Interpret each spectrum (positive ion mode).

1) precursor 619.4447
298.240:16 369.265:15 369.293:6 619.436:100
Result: Best ion formula, uncertain: C31H64NaO10+. Another ion of the same compound would help confirm this. It comes off at 11.4 min.

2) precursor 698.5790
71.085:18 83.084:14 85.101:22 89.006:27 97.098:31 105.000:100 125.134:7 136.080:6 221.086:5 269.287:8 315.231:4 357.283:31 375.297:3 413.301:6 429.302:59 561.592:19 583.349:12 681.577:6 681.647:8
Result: Small ions: 85.101 C6H13+, 71.085 C5H11+. No formula scored well. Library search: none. It comes off at 11.7 min.

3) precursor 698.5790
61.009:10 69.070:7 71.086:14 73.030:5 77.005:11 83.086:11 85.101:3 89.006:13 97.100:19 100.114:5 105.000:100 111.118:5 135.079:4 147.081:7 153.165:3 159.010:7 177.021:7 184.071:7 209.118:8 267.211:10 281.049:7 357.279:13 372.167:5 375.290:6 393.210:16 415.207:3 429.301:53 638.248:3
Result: Small ions: 111.118 C8H15+, 83.086 C6H11+, 71.086 C5H11+, 69.070 C5H9+. No formula scored well. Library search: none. It comes off at 12.2 min.

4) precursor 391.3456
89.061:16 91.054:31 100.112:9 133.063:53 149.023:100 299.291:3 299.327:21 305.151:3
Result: Small ions: 100.112 C6H14N+, 91.054 C7H7+. No formula scored well. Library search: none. It comes off at 12.4 min.

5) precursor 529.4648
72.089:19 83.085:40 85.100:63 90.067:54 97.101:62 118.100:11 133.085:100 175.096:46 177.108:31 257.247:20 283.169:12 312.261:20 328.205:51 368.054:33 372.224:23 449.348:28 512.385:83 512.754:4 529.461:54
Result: Small ions: 97.101 C7H13+, 83.085 C6H11+. No formula scored well. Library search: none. It comes off at 12.6 min.

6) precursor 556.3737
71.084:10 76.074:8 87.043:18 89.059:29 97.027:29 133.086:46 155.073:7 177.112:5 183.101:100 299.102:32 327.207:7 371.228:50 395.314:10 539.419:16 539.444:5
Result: Small ions: 89.059 C4H9O2+, 87.043 C4H7O2+. No formula scored well. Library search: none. It comes off at 12.7 min.

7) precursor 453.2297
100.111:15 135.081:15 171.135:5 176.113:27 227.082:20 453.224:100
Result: Small ions: 135.081 C9H11O+, 100.111 C6H14N+. No formula scored well. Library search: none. It comes off at 12.7 min.

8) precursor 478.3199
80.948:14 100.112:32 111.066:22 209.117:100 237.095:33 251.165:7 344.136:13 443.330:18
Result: Small ions: 111.066 C4H7N4+, 100.112 C6H14N+. No formula scored well. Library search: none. It comes off at 13.0 min.

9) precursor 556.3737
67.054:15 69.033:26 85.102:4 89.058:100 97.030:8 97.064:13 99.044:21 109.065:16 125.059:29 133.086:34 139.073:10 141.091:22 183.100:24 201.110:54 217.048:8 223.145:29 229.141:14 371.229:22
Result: Small ions: 109.065 C7H9O+, 99.044 C5H7O2+, 67.054 C5H7+. No formula scored well. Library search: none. It comes off at 13.3 min.

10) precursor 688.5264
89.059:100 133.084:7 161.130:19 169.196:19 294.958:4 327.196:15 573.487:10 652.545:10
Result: Ion C34H74NO12+, likely [M+NH4]+ of C34H70O12; structure open. (p = 0.75). It comes off at 13.4 min.
Annotated peaks: 89.059 = C4H9O2+; 169.196 = C12H25+; 327.196 = C21H27O3+
Ranked candidates for C34H70O12 [M+NH4]+: CCCCCCCCCCCCOCCOCCOCCOCCOCCOCCOCCOCCOCCOCCOCCO, p=0.43; CCCCCCCOCCOCCOCCOCCOCCOCCOCCOCCOCCOCCOCCOCCCCC, p=0.06; CCCCCCOCCOCCOCCOCCOCCOCCOCCOCCOCCOCCOCCOCCCCCC, p=0.05; CCCCCCCCCOCCOCCOCCOCCOCCOCCOCCOCCOCCOCCOCCOCCC, p=0.03; other, p=0.43

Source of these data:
Instrument: 6560 Q-TOF LC/MS
Study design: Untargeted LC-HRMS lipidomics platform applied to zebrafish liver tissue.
Run type: pooled QC
Project: Lipidomics of zebrafish liver tissues
